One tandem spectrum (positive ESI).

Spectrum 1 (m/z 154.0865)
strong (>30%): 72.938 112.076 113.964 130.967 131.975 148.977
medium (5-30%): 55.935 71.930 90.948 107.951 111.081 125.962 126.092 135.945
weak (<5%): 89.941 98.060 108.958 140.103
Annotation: Ion formula probably C8H12NO2+. Some main peaks are unassigned, so the spectrum may be mixed. RT = 2.0 min

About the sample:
Organism: Pseudomonas psychrophila
MS platform: Q Exactive
Preparation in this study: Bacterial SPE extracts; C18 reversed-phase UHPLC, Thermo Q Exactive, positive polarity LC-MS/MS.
Sample metadata: method: C18 RP, positive, Q Exactive
Data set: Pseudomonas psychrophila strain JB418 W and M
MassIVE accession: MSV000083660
